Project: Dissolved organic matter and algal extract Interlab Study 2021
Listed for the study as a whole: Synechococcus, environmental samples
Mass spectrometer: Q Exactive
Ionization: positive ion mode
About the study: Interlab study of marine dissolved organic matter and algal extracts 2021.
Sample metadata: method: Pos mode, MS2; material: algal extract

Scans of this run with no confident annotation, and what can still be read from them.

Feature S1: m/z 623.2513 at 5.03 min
1. 70.0661;1
2. 86.0974;2
3. 138.0557;1
4. 139.0583;1
5. 235.1339;1 (C14H19O3+)
6. 299.1477;2 (C13H24NaO6+)
7. 347.0980;1 (C12H20NaO10+)
8. 461.2008;33 (C19H34NaO11+ loss of C6H10O5)
9. 462.2055;4
10. 566.5218;1
11. 623.2539;100 (C25H44NaO16+ (precursor))
Annotation: Likely formula C25H44O16 ([M+Na]+, ion C25H44NaO16+). Estimated probability 0.78.

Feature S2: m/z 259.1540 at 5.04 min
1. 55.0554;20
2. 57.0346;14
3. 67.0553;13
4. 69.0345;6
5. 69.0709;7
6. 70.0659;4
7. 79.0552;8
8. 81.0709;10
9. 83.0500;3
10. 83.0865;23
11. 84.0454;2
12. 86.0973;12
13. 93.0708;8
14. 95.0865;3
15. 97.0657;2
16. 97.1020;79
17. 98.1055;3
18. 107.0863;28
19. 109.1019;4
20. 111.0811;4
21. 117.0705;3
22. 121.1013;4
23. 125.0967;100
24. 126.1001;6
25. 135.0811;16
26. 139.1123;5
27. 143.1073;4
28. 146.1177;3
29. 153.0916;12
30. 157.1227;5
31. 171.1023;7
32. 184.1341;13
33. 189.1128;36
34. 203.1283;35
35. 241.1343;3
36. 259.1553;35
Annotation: Neutral losses: C6H10O5 to 97.1020. Fragments with one fitting formula: 107.0863 C8H11+, 97.1020 C7H13+, 93.0708 C7H9+, 86.0973 C5H12N+, 83.0865 C6H11+, 81.0709 C6H9+, 79.0552 C6H7+, 69.0709 C5H9+, 69.0345 C4H5O+, 67.0553 C5H7+.

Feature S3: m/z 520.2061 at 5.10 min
1. 55.0554;3
2. 67.0554;2
3. 70.0661;3
4. 83.0865;4 (C6H11+)
5. 89.0604;2
6. 93.0707;2
7. 97.1021;18 (C7H13+)
8. 107.0864;7 (C8H11+)
9. 125.0968;40
10. 135.0809;7 (C9H11O+)
11. 153.0915;9 (C9H13O2+)
12. 157.1228;4
13. 171.1021;6 (C9H15O3+)
14. 189.1128;21 (C9H17O4+)
15. 191.0014;3
16. 203.1284;52 (C10H19O4+)
17. 204.1321;3
18. 227.1285;25 (C12H19O4+)
19. 245.1393;11 (C12H21O5+)
20. 259.1549;100 (C13H23O5+)
21. 260.1584;8
22. 277.1651;3
23. 485.1707;14 (C19H33O12S+ loss of H2O + NH3)
Annotation: Likely formula C19H34O13S ([M+NH4]+, ion C19H38NO13S+). Class: Glycerolipids. Estimated probability 0.85.
Ranked candidates for C19H34O13S [M+NH4]+: COC(=O)CCCCCCCC(=O)OCC(O)COC1OC(CS(=O)(=O)O)C(O)C(O)C1O (in silico), p=0.15; COC(=O)CCCCCCCC(=O)OCC(CO)OC1OC(CS(=O)(=O)O)C(O)C(O)C1O (in silico), p=0.03; none of these, p=0.82

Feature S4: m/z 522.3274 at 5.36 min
1. 55.0554;2
2. 56.0506;4 (C3H6N+)
3. 61.0296;3
4. 69.0710;3
5. 70.0663;2
6. 85.0294;4 (C4H5O2+)
7. 86.0973;4
8. 91.0402;2
9. 93.0710;2
10. 97.0295;3
11. 97.1024;3
12. 100.1130;11 (C6H14N+)
13. 109.1020;5 (C8H13+)
14. 114.1285;100 (C7H16N+)
15. 115.1322;4
16. 120.0819;3
17. 121.1021;2
18. 137.0972;2
19. 140.1080;4
20. 154.1231;23 (C9H16NO+)
21. 172.1343;3
22. 214.1446;5 (C11H20NO3+)
23. 228.1603;11 (C12H22NO3+)
24. 229.1446;9 (C12H21O4+)
25. 232.1546;6
26. 246.1709;57 (C12H24NO4+)
27. 247.1740;5
28. 360.2753;21
29. 361.2791;2
30. 408.2246;12 (C18H34NO9+ loss of C7H14O)
31. 522.3312;43 (C25H48NO10+ (precursor))
Annotation: Best ion formula, uncertain: C25H48NO10+. Estimated probability 0.58.

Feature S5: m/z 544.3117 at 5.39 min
1. 61.0289;3
2. 73.0294;3
3. 85.0293;4
4. 91.0399;4
5. 97.0291;3
6. 290.2123;23 (C18H28NO2+)
7. 308.2236;3
8. 364.2481;3
9. 382.2599;100 (C21H36NO5+ loss of C6H10O5)
10. 383.2636;11
11. 544.3141;42 (C27H46NO10+ (precursor))
Annotation: Best ion formula, uncertain: C27H46NO10+. Estimated probability 0.68.

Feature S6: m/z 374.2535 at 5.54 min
1. 60.0456;100 (C2H6NO+)
2. 72.0821;16 (C4H10N+)
3. 81.0345;31 (C5H5O+)
4. 81.0711;14 (C6H9+)
5. 84.0458;15 (C4H6NO+)
6. 86.0975;37 (C5H12N+)
7. 88.0769;15 (C4H10NO+)
8. 95.0505;15 (C6H7O+)
9. 95.0866;20 (C7H11+)
10. 97.0658;35 (C6H9O+)
11. 98.0612;19 (C5H8NO+)
12. 100.0769;16 (C5H10NO+)
13. 107.0867;14 (C8H11+)
14. 109.0660;14 (C7H9O+)
15. 109.1024;17 (C8H13+)
16. 115.0761;27 (C6H11O2+)
17. 118.0871;24 (C5H12NO2+)
18. 123.0816;16
19. 125.0970;20
20. 139.0765;14 (C8H11O2+)
21. 154.1238;17 (C9H16NO+)
22. 156.1024;44 (C8H14NO2+)
23. 172.1339;48 (C9H18NO2+)
24. 173.1185;17 (C9H17O3+)
25. 174.1133;62 (C8H16NO3+)
26. 193.1227;31 (C12H17O2+ loss of C7H19NO4)
27. 196.1345;19 (C11H18NO2+ loss of C8H18O4)
28. 225.1482;21
29. 255.1145;19
30. 266.1771;15
31. 284.1866;47 (C15H26NO4+ loss of C4H10O2)
32. 287.1409;18
33. 302.1978;20 (C15H28NO5+ loss of C4H8O)
34. 356.1229;15
35. 356.2478;29
36. 374.2584;86 (C19H36NO6+ (precursor))
Annotation: Likely formula C19H35NO6 ([M+H]+, ion C19H36NO6+). Estimated probability 0.77.

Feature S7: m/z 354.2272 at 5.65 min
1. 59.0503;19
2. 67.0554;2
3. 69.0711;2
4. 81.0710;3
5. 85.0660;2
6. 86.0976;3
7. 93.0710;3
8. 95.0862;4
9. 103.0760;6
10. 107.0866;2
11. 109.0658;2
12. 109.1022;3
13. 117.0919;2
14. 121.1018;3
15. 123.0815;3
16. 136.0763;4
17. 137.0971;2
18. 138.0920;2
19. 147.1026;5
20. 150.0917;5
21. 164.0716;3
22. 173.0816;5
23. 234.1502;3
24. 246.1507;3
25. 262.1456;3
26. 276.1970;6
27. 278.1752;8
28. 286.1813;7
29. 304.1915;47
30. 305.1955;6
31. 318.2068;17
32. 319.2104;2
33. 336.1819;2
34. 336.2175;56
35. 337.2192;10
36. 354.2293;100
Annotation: Likely formula C19H31NO5 ([M+H]+, ion C19H32NO5+).

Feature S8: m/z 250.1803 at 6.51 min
1. 81.0707;1 (C6H9+ loss of C9H15NO2)
2. 95.0864;1 (C7H11+ loss of C8H13NO2)
3. 97.0655;1 (C6H9O+ loss of C9H15NO)
4. 107.0857;1 (C8H11+ loss of C7H13NO2)
5. 120.0814;1 (C8H10N+ loss of C7H14O2)
6. 121.1018;1
7. 123.0812;1
8. 149.0968;1 (C10H13O+ loss of C5H11NO)
9. 150.0555;1 (C8H8NO2+ loss of C7H16)
10. 153.0553;1
11. 167.0708;4
12. 178.1228;1
13. 191.1074;1 (C12H15O2+ loss of C3H9N)
14. 193.0865;1
15. 193.1110;1 (C11H15NO2+•)
16. 208.1340;1 (C12H18NO2+ loss of C3H6)
17. 209.1178;1
18. 218.1547;1 (C14H20NO+ loss of CH4O)
19. 220.1702;1 (C14H22NO+ loss of CH2O)
20. 232.1706;1 (C15H22NO+ loss of H2O)
21. 233.1183;1
22. 250.1809;100 (C15H24NO2+ (precursor))
Annotation: Best ion formula, uncertain: C15H24NO2+. Estimated probability 0.78.

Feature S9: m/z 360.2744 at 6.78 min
1. 60.0455;100 (C2H6NO+)
2. 99.0812;4
3. 109.1019;4 (C8H13+)
4. 125.0966;2
5. 139.1120;2
6. 142.1230;6 (C8H16NO+)
7. 155.1070;4 (C9H15O2+)
8. 160.1336;13 (C8H18NO2+)
9. 173.1178;16 (C9H17O3+ loss of C10H21NO2)
10. 187.1333;11 (C10H19O3+ loss of C9H19NO2)
11. 193.1228;3
12. 196.1336;3
13. 211.1335;4
14. 225.1488;3
15. 228.1599;3
16. 246.1703;3
17. 360.2762;13 (C19H38NO5+ (precursor))
Annotation: Likely formula C19H37NO5 ([M+H]+, ion C19H38NO5+). Estimated probability 0.86.

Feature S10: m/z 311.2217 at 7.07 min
1. 55.0554;52 (C4H7+)
2. 67.0553;63 (C5H7+)
3. 69.0709;49 (C5H9+)
4. 71.0501;34 (C4H7O+)
5. 71.0865;31 (C5H11+)
6. 79.0553;37 (C6H7+)
7. 81.0709;76 (C6H9+)
8. 83.0503;40 (C5H7O+)
9. 83.0865;59 (C6H11+)
10. 93.0707;58 (C7H9+)
11. 95.0501;40 (C6H7O+)
12. 95.0864;82 (C7H11+)
13. 97.0657;36 (C6H9O+)
14. 99.0449;33 (C5H7O2+)
15. 99.0813;52 (C6H11O+)
16. 105.0705;43 (C8H9+)
17. 107.0864;61 (C8H11+)
18. 109.0657;31 (C7H9O+)
19. 109.1020;87 (C8H13+)
20. 111.0813;51 (C7H11O+)
21. 119.0862;37 (C9H11+ loss of C9H20O4)
22. 121.1018;50
23. 123.0810;44
24. 125.0967;84
25. 127.1125;41 (C8H15O+ loss of C10H16O3)
26. 133.1017;37
27. 135.1174;37
28. 139.1122;90 (C9H15O+ loss of C9H16O3)
29. 142.1594;80
30. 149.0966;30 (C10H13O+ loss of C8H18O3)
31. 151.1122;53 (C10H15O+ loss of C8H16O3)
32. 155.1071;37 (C9H15O2+ loss of C9H16O2)
33. 163.1121;36 (C11H15O+ loss of C7H16O3)
34. 165.1283;41 (C11H17O+ loss of C7H14O3)
35. 275.2017;61 (C18H27O2+ loss of 2 H2O)
36. 293.2114;100
Annotation: Ion formula C18H31O4+; adduct and structure open. Estimated probability 0.98.
Ranked candidates for C18H30O4 [M+H]+: Sterebin A, CC(=O)C=CC1C(C)(O)C(O)C(O)C2C(C)(C)CCCC21C, p=0.22; none of these, p=0.78

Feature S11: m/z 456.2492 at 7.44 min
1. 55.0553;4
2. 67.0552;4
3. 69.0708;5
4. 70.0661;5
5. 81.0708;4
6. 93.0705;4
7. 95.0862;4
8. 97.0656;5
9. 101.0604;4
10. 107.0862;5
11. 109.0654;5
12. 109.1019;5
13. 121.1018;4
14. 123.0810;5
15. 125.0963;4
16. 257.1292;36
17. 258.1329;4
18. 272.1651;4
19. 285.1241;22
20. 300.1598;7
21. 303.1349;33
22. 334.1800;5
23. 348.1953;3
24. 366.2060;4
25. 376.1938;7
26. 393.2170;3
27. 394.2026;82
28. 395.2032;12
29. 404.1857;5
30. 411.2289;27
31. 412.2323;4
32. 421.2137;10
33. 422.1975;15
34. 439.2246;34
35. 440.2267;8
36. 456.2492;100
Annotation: Neutral losses: NH3 to 439.2246. Candidate ion formulas, none certain: C25H34N3O5+ 0.86. Under C25H34N3O5+: main product ions: 439.2246 C25H31N2O5+, 421.2137 C25H29N2O4+, 411.2289 C24H31N2O4+, 394.2026 C24H28NO4+, 376.1938 C24H26NO3+, 366.2060 C18H28N3O5+, 303.1349 C16H19N2O4+, 285.1241 C16H17N2O3+, 257.1292 C15H17N2O2+, 109.1019 C8H13+, 109.0654 C7H9O+, 107.0862 C8H11+, 101.0604 C5H9O2+, 97.0656 C6H9O+, 95.0862 C7H11+, 93.0705 C7H9+, 81.0708 C6H9+, 70.0661 C4H8N+, 69.0708 C5H9+, 67.0552 C5H7+, 55.0553 C4H7+.

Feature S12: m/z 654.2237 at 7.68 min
1. 81.0345;7 (C5H5O+)
2. 97.0293;5 (C5H5O2+)
3. 109.0292;100 (C6H5O2+)
4. 110.0326;3
5. 127.0397;32 (C6H7O3+)
6. 139.0396;6 (C7H7O3+)
7. 169.0501;33 (C8H9O4+)
8. 211.0609;4 (C10H11O5+)
Annotation: Likely formula C26H36O18 ([M+NH4]+, ion C26H40NO18+). Estimated probability 0.99.
Ranked candidates for C26H36O18 [M+NH4]+: CC(=O)OCC1OC(OC2(COC(C)=O)OC(CO)C(OC(C)=O)C2OC(C)=O)C(OC(C)=O)C(OC(C)=O)C1OC(C)=O, p=0.06; CC(=O)OCC1OC(OC2C(OC(C)=O)OC(COC(C)=O)C(OC(C)=O)C2OC(C)=O)C(O)C(OC(C)=O)C1OC(C)=O, p=0.05; CC(=O)OCC1OC(OC2C(COC(C)=O)OC(OC(C)=O)C(OC(C)=O)C2OC(C)=O)C(OC(C)=O)C(OC(C)=O)C1O, p=0.04; CC(=O)OCC1OC(OC(C)=O)C(O)C(OC(C)=O)C1OC1OC(COC(C)=O)C(OC(C)=O)C(OC(C)=O)C1OC(C)=O, p=0.03; none of these, p=0.82

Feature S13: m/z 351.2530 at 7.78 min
1. 67.0553;78 (C5H7+)
2. 69.0711;49 (C5H9+)
3. 71.0866;46 (C5H11+)
4. 79.0553;55 (C6H7+)
5. 81.0709;93 (C6H9+)
6. 91.0551;39 (C7H7+)
7. 93.0708;99 (C7H9+)
8. 95.0502;33 (C6H7O+)
9. 95.0864;96 (C7H11+)
10. 99.0450;53 (C5H7O2+)
11. 99.0813;49 (C6H11O+)
12. 101.0607;50 (C5H9O2+)
13. 105.0706;55 (C8H9+)
14. 107.0864;85 (C8H11+)
15. 109.1019;76 (C8H13+)
16. 111.0813;82 (C7H11O+)
17. 119.0863;76 (C9H11+)
18. 121.1019;81
19. 123.0813;53
20. 125.0968;33
21. 133.1018;66
22. 135.1173;57
23. 137.0966;36
24. 145.1017;35 (C11H13+)
25. 147.1175;63 (C11H15+)
26. 149.1331;37 (C11H17+)
27. 159.0658;49 (C7H11O4+ loss of C14H24)
28. 161.1330;63 (C12H17+ loss of C9H18O4)
29. 163.1125;35 (C11H15O+ loss of C10H20O3)
30. 164.0712;100
31. 171.1172;38 (C13H15+ loss of C8H20O4)
32. 175.1488;37 (C13H19+ loss of C8H16O4)
33. 241.1960;40 (C18H25+ loss of C3H10O4)
34. 259.2064;87 (C18H27O+ loss of C3H8O3)
35. 277.2176;85 (C18H29O2+ loss of C3H6O2)
36. 318.2071;55
Annotation: Ion formula C21H35O4+; adduct and structure open. Estimated probability 1.00.

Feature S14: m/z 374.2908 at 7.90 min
1. 55.0555;4 (C4H7+)
2. 60.0456;100 (C2H6NO+)
3. 67.0554;6 (C5H7+)
4. 71.0867;6 (C5H11+)
5. 81.0711;8 (C6H9+)
6. 83.0866;6 (C6H11+)
7. 86.0975;4
8. 93.0709;5 (C7H9+)
9. 95.0502;4 (C6H7O+)
10. 95.0866;7 (C7H11+)
11. 97.0658;4 (C6H9O+)
12. 97.1021;5 (C7H13+)
13. 99.0452;4 (C5H7O2+)
14. 99.0815;10 (C6H11O+)
15. 107.0865;6 (C8H11+)
16. 109.0659;5 (C7H9O+)
17. 109.1022;16 (C8H13+)
18. 111.0814;4
19. 120.0819;4 (C8H10N+)
20. 121.1018;4
21. 123.0815;5
22. 125.0970;7
23. 133.1023;4
24. 139.1126;5 (C9H15O+)
25. 142.1234;13 (C8H16NO+)
26. 151.0762;4
27. 155.0716;4 (C8H11O3+)
28. 155.1073;10 (C9H15O2+)
29. 160.1342;12 (C8H18NO2+)
30. 173.1182;31 (C9H17O3+)
31. 187.1338;26 (C10H19O3+ loss of C10H21NO2)
32. 193.1234;7 (C12H17O2+ loss of C8H23NO3)
33. 196.1342;5 (C11H18NO2+ loss of C9H22O3)
34. 225.1493;7
35. 228.1604;6 (C12H22NO3+ loss of C8H18O2)
36. 246.1711;7 (C12H24NO4+ loss of C8H16O)
Annotation: Likely formula C20H39NO5 ([M+H]+, ion C20H40NO5+). Estimated probability 0.79.

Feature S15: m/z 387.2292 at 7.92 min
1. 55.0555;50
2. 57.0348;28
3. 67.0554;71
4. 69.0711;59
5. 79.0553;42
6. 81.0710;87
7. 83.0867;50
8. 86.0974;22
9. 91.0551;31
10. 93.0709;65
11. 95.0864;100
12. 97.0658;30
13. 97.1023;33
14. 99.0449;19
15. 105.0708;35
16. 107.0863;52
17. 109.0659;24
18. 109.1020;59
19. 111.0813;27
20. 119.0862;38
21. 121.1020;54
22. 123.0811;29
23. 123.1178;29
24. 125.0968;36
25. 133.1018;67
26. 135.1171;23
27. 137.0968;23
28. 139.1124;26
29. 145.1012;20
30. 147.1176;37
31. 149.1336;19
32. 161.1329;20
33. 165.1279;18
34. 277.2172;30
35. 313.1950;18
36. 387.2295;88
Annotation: Fragments with one fitting formula: 161.1329 C12H17+, 149.1336 C11H17+, 147.1176 C11H15+, 119.0862 C9H11+, 111.0813 C7H11O+, 109.1020 C8H13+, 109.0659 C7H9O+, 107.0863 C8H11+, 105.0708 C8H9+, 99.0449 C5H7O2+, 97.1023 C7H13+, 97.0658 C6H9O+, 95.0864 C7H11+, 93.0709 C7H9+, 91.0551 C7H7+, 86.0974 C5H12N+, 83.0867 C6H11+, 81.0710 C6H9+, 79.0553 C6H7+.

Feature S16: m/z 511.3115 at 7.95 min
1. 55.0554;10 (C4H7+)
2. 57.0346;17 (C3H5O+)
3. 59.0503;100 (C3H7O+)
4. 67.0554;10 (C5H7+)
5. 69.0346;11 (C4H5O+)
6. 81.0346;38 (C5H5O+)
7. 81.0708;14 (C6H9+)
8. 83.0501;14 (C5H7O+)
9. 83.0865;8 (C6H11+)
10. 85.0294;11 (C4H5O2+)
11. 87.0451;20 (C4H7O2+)
12. 93.0707;10 (C7H9+)
13. 95.0500;8 (C6H7O+)
14. 95.0865;12 (C7H11+)
15. 97.0291;8 (C5H5O2+)
16. 97.0658;12 (C6H9O+)
17. 97.1020;8 (C7H13+)
18. 99.0449;13 (C5H7O2+)
19. 101.0606;48 (C5H9O2+)
20. 109.0292;37 (C6H5O2+)
21. 109.0656;9 (C7H9O+)
22. 109.1021;10 (C8H13+)
23. 111.0447;11 (C6H7O2+)
24. 113.0604;17 (C6H9O2+)
25. 115.0763;17 (C6H11O2+)
26. 117.0917;22 (C6H13O2+)
27. 121.1019;8
28. 125.0966;12
29. 127.0398;11 (C6H7O3+)
30. 139.0759;23 (C8H11O2+)
31. 143.0710;19 (C7H11O3+)
32. 167.0711;58 (C9H11O3+)
33. 185.0820;13 (C9H13O4+)
34. 225.1124;13
35. 339.2902;20 (C21H39O3+ loss of C3H8O8)
36. 417.2495;15 (C21H37O8+ loss of C3H10O3)
Annotation: Best ion formula, uncertain: C24H47O11+. Estimated probability 0.58.
